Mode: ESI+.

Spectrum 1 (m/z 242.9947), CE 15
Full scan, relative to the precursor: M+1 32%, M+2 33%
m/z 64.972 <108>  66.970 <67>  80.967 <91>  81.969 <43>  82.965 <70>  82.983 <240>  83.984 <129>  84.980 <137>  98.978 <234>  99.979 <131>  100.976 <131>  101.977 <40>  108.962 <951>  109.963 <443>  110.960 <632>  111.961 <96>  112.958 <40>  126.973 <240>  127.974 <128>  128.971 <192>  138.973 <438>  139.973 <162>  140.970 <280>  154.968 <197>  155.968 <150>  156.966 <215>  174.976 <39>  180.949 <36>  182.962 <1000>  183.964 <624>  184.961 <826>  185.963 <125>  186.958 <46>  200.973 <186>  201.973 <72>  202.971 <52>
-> Reads as inorganic or metal-containing ion. Confidence 0.80. tR 0.6 min.

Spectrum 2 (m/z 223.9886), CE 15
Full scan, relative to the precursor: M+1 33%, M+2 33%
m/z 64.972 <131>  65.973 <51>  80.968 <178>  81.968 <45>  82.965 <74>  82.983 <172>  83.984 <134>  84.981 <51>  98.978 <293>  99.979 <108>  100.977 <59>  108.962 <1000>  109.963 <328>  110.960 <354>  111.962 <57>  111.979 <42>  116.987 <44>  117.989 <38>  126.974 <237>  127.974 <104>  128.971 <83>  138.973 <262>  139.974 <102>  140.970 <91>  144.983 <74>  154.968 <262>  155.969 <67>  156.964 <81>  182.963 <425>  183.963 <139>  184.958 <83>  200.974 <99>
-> Reads as inorganic or metal-containing ion. Confidence 0.80. tR 0.6 min.

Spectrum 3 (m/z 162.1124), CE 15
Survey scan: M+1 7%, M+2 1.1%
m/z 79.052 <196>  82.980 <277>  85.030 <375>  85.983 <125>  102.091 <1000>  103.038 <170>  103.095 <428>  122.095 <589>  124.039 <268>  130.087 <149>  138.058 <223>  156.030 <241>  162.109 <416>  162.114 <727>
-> Ion formula probably C7H16NO3+. tR 0.8 min.

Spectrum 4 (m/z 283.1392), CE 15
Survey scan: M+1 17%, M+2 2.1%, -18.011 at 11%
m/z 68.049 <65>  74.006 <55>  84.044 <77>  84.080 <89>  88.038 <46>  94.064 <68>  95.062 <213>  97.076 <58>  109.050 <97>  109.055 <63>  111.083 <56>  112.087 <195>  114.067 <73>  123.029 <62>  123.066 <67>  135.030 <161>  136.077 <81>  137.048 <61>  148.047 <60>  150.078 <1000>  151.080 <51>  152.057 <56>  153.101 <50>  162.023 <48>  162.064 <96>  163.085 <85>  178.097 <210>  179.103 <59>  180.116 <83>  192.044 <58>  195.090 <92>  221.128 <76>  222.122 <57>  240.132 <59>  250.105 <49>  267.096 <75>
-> Low-mass fragments fit 97.076 C5H9N2+, 95.062 C5H7N2+, 84.080 C5H10N+, 84.044 C4H6NO+. Ranked ion formulas (unconfirmed): C12H19N4O4+ 0.20. tR 1.0 min.

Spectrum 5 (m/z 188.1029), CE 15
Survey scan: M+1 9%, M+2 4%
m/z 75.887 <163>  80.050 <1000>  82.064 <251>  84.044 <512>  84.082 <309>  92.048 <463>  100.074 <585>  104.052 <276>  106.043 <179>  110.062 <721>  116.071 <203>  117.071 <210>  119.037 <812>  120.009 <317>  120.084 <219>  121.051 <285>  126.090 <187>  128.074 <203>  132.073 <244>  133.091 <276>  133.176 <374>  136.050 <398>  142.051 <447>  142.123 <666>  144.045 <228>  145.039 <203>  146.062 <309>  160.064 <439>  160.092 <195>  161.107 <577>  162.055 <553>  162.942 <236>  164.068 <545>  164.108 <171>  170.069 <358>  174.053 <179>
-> Low-mass fragments fit 116.071 C5H10NO2+, 110.062 C6H8NO+, 84.082 C5H10N+, 80.050 C5H6N+. Possible markers: 84.082 (lysine or pipecolate immonium). Ranked ion formulas (unconfirmed): C7H14N3O3+ 0.20. tR 1.0 min.

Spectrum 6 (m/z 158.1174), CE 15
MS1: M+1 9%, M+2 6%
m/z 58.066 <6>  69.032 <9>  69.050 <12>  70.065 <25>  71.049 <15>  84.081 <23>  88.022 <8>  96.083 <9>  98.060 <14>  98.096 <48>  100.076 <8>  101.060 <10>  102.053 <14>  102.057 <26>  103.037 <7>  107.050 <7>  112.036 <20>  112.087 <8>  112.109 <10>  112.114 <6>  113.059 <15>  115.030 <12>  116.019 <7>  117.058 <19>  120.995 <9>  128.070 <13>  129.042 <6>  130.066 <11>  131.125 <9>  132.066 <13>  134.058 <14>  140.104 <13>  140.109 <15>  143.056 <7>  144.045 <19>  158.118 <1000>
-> Ion formula probably C8H16NO2+. tR 1.0 min.

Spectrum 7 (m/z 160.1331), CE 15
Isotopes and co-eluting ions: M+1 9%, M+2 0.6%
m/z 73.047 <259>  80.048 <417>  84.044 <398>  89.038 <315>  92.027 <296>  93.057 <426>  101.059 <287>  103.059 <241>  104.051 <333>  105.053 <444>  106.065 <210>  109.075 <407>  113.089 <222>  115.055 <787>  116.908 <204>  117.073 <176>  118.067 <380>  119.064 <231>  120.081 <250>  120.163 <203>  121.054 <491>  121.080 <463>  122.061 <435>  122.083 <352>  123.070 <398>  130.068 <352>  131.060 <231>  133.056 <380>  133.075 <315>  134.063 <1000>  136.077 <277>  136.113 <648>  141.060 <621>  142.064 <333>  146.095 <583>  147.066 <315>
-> Ion formula probably C8H18NO2+. Much of the strong signal is not assigned to this ion. tR 1.1 min.

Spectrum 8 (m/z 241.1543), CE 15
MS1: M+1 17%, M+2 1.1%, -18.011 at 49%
m/z 70.065 <44>(C4H8N+ (loss of C8H13NO3))  71.069 <12>  84.081 <59>(C5H10N+ (loss of C7H11NO3))  98.061 <8>(C5H8NO+ (loss of C7H13NO2))  113.082 <11>  114.055 <10>(C5H8NO2+ (loss of C7H13NO))  116.070 <13>(C5H10NO2+ (loss of C7H11NO))  118.063 <8>  126.054 <8>(C6H8NO2+ (loss of C6H13NO))  128.107 <40>(C7H14NO+ (loss of C5H7NO2))  135.055 <9>  136.041 <9>  144.102 <32>(C7H14NO2+ (loss of C5H7NO))  150.096 <8>  157.097 <13>(C7H13N2O2+ (loss of C5H8O))  158.083 <18>  165.058 <7>  165.065 <25>  166.073 <15>  168.086 <20>  168.100 <13>  169.105 <9>  172.106 <9>  178.087 <8>(C10H12NO2+ (loss of C2H9NO))  179.127 <8>  181.131 <10>  196.065 <8>  196.096 <158>(C10H14NO3+ (loss of C2H7N))  197.099 <30>  197.138 <31>  198.110 <13>  203.148 <8>  207.047 <12>  213.163 <8>  222.039 <9>  241.154 <1000>(C12H21N2O3+ (precursor))
-> Ion formula probably C12H21N2O3+. This spectrum alone may not be enough to confirm it. Confidence 0.78. tR 1.1 min.

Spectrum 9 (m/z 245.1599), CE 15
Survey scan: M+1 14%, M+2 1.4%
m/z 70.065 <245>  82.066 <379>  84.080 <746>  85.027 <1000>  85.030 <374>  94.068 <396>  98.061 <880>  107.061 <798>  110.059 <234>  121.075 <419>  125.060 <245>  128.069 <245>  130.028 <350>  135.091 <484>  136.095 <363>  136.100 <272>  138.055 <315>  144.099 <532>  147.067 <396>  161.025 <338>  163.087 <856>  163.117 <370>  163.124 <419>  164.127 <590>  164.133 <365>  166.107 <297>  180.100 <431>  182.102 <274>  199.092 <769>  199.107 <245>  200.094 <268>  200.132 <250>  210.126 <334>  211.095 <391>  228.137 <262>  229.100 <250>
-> Ranked ion formulas (unconfirmed): C10H21N4O3+ 0.67. Top candidate: [M+H]+ of C10H20N4O3. Assuming C10H21N4O3+: fragment formulas: 199.107 C9H15N2O3+, 164.127 C7H18NO3+, 163.087 C9H11N2O+, 147.067 C7H7N4+, 138.055 C7H8NO2+, 135.091 C8H11N2+, 125.060 C7H9O2+, 121.075 C7H9N2+, 110.059 C6H8NO+, 107.061 C6H7N2+, 98.061 C5H8NO+, 84.080 C5H10N+, 82.066 C5H8N+, 70.065 C4H8N+. tR 1.2 min.

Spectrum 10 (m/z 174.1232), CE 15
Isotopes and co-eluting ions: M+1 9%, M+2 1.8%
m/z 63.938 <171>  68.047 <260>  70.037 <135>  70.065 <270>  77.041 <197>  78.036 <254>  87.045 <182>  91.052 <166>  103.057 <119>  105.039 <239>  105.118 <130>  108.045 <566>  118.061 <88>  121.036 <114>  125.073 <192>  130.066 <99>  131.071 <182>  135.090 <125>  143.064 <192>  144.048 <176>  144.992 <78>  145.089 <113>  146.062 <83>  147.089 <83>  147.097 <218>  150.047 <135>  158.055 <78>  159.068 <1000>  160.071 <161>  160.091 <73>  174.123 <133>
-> Low-mass fragments fit 87.045 C4H7O2+, 70.065 C4H8N+. Possible markers: 70.065 (proline immonium). tR 1.3 min.

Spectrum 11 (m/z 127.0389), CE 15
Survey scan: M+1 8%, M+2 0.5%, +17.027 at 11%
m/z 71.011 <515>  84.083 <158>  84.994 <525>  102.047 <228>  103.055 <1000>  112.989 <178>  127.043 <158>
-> Composition C6H7O3+; not identified further. A better scan would help confirm this. Much of the strong signal is not assigned to this ion. tR 1.3 min.

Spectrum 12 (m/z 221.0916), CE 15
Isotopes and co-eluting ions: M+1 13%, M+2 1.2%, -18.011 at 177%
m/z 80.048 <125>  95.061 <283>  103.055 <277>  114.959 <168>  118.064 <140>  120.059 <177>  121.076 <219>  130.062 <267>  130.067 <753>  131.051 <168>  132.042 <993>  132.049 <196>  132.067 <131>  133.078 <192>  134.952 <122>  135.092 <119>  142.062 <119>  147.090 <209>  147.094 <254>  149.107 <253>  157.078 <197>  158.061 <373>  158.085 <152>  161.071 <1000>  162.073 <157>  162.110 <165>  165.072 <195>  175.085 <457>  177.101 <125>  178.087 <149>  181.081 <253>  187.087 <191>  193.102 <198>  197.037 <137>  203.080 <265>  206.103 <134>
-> Ion formula probably C11H13N2O3+. tR 1.4 min.

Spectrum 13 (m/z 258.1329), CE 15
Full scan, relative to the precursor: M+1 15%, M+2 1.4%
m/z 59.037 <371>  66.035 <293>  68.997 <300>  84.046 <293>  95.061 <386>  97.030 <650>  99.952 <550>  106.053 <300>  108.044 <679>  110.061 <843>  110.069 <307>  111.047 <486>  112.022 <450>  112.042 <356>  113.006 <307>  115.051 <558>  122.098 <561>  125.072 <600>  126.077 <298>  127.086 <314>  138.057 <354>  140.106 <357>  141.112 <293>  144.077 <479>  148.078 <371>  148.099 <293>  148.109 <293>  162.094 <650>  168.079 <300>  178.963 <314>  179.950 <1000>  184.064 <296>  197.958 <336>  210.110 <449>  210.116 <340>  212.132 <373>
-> Ion formula probably C12H20NO5+. Another ion of the same compound would help confirm this. Much of the strong signal is not assigned to this ion. tR 1.5 min.

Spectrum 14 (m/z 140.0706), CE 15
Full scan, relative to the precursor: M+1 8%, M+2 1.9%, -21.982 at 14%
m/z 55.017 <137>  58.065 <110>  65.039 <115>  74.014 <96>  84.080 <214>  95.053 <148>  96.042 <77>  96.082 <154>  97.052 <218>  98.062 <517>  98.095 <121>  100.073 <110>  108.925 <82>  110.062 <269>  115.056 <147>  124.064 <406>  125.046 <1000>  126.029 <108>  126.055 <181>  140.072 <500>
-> Losses from the precursor: CO2 to 96.082, C2H5NO2 to 65.039. Low-mass fragments fit 110.062 C6H8NO+, 96.082 C6H10N+, 84.080 C5H10N+, 65.039 C5H5+, 58.065 C3H8N+, 55.017 C3H3O+. Possible markers: 84.080 (lysine or pipecolate immonium). tR 1.5 min.

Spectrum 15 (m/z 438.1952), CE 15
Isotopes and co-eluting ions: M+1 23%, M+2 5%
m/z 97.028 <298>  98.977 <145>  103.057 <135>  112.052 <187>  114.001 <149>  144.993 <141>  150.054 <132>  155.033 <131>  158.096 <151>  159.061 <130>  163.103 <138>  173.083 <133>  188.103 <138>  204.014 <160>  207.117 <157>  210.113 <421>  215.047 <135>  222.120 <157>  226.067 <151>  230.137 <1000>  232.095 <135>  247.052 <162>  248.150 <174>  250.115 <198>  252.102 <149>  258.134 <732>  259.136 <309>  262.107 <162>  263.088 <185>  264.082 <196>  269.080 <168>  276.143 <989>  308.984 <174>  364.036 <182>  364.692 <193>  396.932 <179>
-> Losses from the precursor: C6H10O5 to 276.143, C6H12O6 to 258.134. tR 1.5 min.

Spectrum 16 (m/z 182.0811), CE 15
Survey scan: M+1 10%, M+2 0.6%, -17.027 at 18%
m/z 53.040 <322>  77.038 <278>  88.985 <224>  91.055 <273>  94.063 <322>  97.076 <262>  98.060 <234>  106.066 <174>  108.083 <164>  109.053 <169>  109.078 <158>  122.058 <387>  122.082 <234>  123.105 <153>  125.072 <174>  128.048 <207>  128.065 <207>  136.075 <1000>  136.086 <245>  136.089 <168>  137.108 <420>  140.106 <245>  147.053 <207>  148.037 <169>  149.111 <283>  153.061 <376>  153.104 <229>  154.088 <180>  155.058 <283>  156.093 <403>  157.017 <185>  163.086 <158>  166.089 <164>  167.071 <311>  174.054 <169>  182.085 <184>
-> Ion formula probably C9H12NO3+. Much of the strong signal is not assigned to this ion. tR 1.7 min.

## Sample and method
Instrument: Waters SYNAPT G2-S
